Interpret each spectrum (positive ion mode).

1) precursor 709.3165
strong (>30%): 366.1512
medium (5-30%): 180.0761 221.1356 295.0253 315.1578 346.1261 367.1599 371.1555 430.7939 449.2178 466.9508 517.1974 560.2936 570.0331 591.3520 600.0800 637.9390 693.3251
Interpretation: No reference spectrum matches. Formula: undetermined. tR 176 s.

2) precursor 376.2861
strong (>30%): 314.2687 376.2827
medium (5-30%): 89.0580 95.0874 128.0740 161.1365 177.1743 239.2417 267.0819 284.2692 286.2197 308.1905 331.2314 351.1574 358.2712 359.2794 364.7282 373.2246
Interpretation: Tentative composition C23H38NO3+. tR 408 s.

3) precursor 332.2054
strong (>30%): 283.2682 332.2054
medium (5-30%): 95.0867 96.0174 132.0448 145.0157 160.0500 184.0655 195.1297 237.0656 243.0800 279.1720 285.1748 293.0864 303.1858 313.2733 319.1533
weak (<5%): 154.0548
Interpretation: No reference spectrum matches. Formula: undetermined. By mass alone: 96.0174 C3H2N3O+, 95.0867 C7H11+. tR 420 s.

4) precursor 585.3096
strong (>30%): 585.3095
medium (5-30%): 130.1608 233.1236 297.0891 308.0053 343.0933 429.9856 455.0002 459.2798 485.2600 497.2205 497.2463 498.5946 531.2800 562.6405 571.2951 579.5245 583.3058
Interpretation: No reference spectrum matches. Formula: undetermined. Precursor loses 3 H2O to 531.2800. By mass alone: 130.1608 C8H20N+. tR 160 s.

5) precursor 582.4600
strong (>30%): 283.1758 [C12H27O7+] 582.4523 [C30H64NO9+ (precursor)]
medium (5-30%): 89.0593 [C4H9O2+] 95.0880 133.0850 [C6H13O3+] 152.1511 177.1140 [C8H17O4+] 204.0789 221.1342 [C17H17+] 269.2459 [C17H33O2+] 283.2709 284.1841 [C15H26NO4+] 295.2498 399.8675 499.7354 565.4288 [C30H61O9+ loss of NH3] 578.5477 579.3102
Interpretation: Tentative composition C30H64NO9+. This ion alone may not settle the call. tR 388 s.

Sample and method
Sample origin: Homo sapiens
Acquired on: maXis
Sample: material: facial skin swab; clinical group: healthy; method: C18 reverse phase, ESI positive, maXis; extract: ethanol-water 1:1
Study: Shiseido skin samples
Accession: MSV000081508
